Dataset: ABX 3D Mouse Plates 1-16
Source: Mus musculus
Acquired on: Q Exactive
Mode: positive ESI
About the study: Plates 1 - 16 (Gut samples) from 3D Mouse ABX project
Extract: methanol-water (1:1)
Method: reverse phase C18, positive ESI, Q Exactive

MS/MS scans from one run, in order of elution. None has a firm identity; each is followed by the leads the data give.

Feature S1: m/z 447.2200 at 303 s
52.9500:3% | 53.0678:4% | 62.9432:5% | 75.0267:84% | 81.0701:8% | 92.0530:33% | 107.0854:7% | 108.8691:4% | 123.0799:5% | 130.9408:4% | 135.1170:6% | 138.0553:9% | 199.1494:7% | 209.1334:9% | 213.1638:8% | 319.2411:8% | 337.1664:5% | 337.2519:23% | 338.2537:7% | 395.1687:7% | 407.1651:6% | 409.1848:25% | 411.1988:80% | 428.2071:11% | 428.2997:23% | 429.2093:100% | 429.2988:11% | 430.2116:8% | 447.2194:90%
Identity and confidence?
Losses from the precursor: H2O to 429.2093, 2 H2O to 411.1988. Small ions: 138.0553 C7H8NO2+, 135.1170 C10H15+, 107.0854 C8H11+, 81.0701 C6H9+.

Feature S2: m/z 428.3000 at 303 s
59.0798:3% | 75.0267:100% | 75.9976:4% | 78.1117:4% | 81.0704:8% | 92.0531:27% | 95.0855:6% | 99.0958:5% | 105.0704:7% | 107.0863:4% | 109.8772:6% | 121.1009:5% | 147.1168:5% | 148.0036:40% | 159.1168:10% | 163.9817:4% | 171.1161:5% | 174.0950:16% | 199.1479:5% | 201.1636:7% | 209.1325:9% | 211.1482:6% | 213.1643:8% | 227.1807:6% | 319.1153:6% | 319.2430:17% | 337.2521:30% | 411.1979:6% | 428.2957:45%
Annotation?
Tentative composition C27H42NOS+.
Candidates for C27H45NO3S [M+H-2H2O]+, with the chance of each: CSCCNC(=O)CCC(C)C1CCC2C3C=CC4CC(O)CCC4(C)C3CC(O)C12C (in silico) 19%; something else 81%
Annotated peaks: 428.2957 C27H42NOS+ precursor; 337.2521 C24H33O+ loss of C3H9NS; 319.2430 C24H31+; 227.1807 C17H23+; 213.1643 C16H21+; 211.1482 C16H19+; 209.1325 C16H17+; 201.1636 C15H21+; 199.1479 C15H19+; 174.0950 C8H16NOS+; 171.1161 C13H15+; 159.1168 C12H15+; 147.1168 C11H15+; 121.1009 C9H13+; 107.0863 C8H11+; 105.0704 C8H9+; 95.0855 C7H11+; 92.0531 C3H10NS+; 81.0704 C6H9+; 75.0267 C3H7S+

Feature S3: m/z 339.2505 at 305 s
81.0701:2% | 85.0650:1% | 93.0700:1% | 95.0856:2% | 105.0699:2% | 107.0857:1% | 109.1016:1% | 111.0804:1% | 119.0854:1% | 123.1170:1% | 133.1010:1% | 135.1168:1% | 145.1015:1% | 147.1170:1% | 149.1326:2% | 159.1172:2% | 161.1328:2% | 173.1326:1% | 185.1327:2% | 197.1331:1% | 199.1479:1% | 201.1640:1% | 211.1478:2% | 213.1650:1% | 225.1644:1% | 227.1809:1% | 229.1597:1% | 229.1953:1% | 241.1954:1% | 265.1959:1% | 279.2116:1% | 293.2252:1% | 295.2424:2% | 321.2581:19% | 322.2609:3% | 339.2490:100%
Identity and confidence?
Small ions: 135.1168 C10H15+, 133.1010 C10H13+, 107.0857 C8H11+, 105.0699 C8H9+, 95.0856 C7H11+, 81.0701 C6H9+.

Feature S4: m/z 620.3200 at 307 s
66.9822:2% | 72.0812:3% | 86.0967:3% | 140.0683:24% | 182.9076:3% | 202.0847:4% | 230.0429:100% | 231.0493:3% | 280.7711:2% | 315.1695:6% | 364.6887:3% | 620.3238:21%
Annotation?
Candidate ion formulas, none certain: C34H47NNaO8+ 0.27.

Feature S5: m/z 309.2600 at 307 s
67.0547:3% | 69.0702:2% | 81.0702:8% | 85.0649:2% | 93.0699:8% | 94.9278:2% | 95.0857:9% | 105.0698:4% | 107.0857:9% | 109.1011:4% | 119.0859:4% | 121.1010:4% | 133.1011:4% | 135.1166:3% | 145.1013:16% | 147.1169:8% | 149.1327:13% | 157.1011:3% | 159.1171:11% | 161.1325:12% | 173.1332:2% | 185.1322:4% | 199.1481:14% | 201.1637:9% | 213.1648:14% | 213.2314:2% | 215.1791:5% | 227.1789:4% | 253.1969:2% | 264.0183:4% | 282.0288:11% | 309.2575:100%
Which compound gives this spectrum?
Tentative composition C23H33+.
Annotated peaks: 309.2575 C23H33+ precursor; 227.1789 C17H23+ loss of C6H10; 215.1791 C16H23+ loss of C7H10; 213.1648 C16H21+ loss of C7H12; 201.1637 C15H21+; 199.1481 C15H19+; 185.1322 C14H17+; 173.1332 C13H17+; 161.1325 C12H17+; 159.1171 C12H15+; 157.1011 C12H13+; 149.1327 C11H17+; 147.1169 C11H15+; 145.1013 C11H13+; 135.1166 C10H15+; 133.1011 C10H13+; 121.1010 C9H13+; 119.0859 C9H11+; 109.1011 C8H13+; 107.0857 C8H11+; 105.0698 C8H9+; 95.0857 C7H11+; 93.0699 C7H9+; 81.0702 C6H9+; 69.0702 C5H9+; 67.0547 C5H7+

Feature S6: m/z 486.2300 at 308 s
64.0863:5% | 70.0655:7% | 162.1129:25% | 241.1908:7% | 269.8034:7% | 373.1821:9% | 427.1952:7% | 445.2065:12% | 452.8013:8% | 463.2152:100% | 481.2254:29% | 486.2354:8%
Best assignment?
Small ions: 162.1129 C7H16NO3+, 70.0655 C4H8N+.

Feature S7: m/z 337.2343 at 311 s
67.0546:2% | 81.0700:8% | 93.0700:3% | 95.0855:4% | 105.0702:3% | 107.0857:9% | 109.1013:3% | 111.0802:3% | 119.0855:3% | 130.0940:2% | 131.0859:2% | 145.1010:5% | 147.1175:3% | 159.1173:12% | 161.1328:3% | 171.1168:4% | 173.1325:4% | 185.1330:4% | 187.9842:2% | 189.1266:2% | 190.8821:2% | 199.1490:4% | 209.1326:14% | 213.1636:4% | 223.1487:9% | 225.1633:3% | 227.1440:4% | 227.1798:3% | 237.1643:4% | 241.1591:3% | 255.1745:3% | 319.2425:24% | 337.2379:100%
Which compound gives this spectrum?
Small ions: 131.0859 C10H11+, 119.0855 C9H11+, 109.1013 C8H13+, 107.0857 C8H11+, 105.0702 C8H9+, 95.0855 C7H11+, 93.0700 C7H9+, 81.0700 C6H9+, 67.0546 C5H7+.

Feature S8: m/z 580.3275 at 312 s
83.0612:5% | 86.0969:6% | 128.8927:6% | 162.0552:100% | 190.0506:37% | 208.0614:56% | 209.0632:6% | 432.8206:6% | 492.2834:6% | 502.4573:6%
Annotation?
Small ions: 86.0969 C5H12N+, 83.0612 C4H7N2+.

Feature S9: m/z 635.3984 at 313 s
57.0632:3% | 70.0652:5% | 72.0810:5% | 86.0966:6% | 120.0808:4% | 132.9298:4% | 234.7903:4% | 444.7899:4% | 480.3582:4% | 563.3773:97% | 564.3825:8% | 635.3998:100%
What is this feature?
C30H60NaO12+; most likely C30H60O12 as [M+Na]+. No structure assigned. This ion alone may not settle the call.

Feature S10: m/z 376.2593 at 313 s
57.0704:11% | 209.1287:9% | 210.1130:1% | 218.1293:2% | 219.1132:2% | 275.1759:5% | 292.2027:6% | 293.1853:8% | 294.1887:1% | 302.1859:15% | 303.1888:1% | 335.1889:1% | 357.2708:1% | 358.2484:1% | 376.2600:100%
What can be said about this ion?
Likely CC(C)(C)C(=O)Nc1cc(NC(=O)C(C)(C)C)cc(NC(=O)C(C)(C)C)c1 (C21H33N3O3, [M+H]+). Class: Benzene and substituted derivatives.
Candidates for C21H33N3O3 [M+H]+, with the chance of each: CC(C)(C)C(=O)Nc1cc(NC(=O)C(C)(C)C)cc(NC(=O)C(C)(C)C)c1 76%; something else 24%
Annotated peaks: 376.2600 C21H34N3O3+ precursor; 358.2484 C21H32N3O2+ loss of H2O; 302.1859 C17H24N3O2+ loss of C4H10O; 293.1853 C16H25N2O3+ loss of C5H9N; 292.2027 C16H26N3O2+ (piece *Nc1cc(NC(=O)C(C)(C)C)cc(NC(=O)C(C)(C)C)c1); 275.1759 C16H23N2O2+ (piece *c1cc(NC(=O)C(C)(C)C)cc(NC(=O)C(C)(C)C)c1); 219.1132 C12H15N2O2+; 218.1293 C12H16N3O+; 210.1130 C11H16NO3+; 209.1287 C11H17N2O2+; 57.0704 C4H9+ (piece *C(C)(C)C)

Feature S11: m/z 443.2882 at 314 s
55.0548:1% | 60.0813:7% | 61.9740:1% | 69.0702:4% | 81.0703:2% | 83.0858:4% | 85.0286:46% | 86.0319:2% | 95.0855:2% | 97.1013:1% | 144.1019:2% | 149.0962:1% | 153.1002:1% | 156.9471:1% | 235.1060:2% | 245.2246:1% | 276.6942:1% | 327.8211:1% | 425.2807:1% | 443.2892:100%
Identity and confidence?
Tentative composition C26H39N2O4+. A better scan would help confirm this.
Annotated peaks: 443.2892 C26H39N2O4+ precursor; 95.0855 C7H11+; 85.0286 C4H5O2+; 83.0858 C6H11+; 81.0703 C6H9+; 69.0702 C5H9+; 60.0813 C3H10N+

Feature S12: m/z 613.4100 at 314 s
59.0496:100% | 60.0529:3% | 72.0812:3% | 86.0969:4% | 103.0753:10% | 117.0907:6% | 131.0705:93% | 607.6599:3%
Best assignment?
Small ions: 131.0705 C6H11O3+, 59.0496 C3H7O+.

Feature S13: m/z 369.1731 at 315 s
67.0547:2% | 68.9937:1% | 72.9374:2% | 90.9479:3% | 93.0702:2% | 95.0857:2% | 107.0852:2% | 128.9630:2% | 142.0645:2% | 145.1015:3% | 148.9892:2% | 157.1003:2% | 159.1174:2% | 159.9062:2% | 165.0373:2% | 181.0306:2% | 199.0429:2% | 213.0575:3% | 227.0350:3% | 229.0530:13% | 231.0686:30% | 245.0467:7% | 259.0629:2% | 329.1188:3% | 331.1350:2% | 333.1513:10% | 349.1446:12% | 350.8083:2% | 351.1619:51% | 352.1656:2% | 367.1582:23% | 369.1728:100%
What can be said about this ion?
Reads as iron adduct ion (FeC18H33O4+).

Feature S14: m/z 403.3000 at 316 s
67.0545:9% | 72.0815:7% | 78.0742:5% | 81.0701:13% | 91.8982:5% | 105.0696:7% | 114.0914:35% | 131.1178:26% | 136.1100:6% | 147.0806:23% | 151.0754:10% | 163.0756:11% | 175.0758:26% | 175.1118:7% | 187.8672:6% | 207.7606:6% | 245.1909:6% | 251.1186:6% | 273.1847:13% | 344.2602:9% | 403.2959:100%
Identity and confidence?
Small ions: 114.0914 C6H12NO+, 105.0696 C8H9+, 81.0701 C6H9+, 72.0815 C4H10N+, 67.0545 C5H7+.

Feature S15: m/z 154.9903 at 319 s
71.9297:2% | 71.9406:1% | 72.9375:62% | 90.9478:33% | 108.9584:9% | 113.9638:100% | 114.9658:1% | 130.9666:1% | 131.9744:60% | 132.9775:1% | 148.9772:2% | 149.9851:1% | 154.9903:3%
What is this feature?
Likely inorganic or metal-containing ion.

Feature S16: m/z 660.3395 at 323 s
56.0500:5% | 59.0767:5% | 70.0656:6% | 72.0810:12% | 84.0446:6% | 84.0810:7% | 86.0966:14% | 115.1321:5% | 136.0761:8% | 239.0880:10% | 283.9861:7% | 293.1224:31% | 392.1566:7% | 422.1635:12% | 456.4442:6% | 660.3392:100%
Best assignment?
Small ions: 136.0761 C8H10NO+, 86.0966 C5H12N+, 84.0810 C5H10N+, 84.0446 C4H6NO+, 72.0810 C4H10N+, 70.0656 C4H8N+, 56.0500 C3H6N+. Possible markers: 136.0761 (tyrosine immonium), 86.0966 (leucine or isoleucine immonium), 84.0810 (lysine or pipecolate immonium).
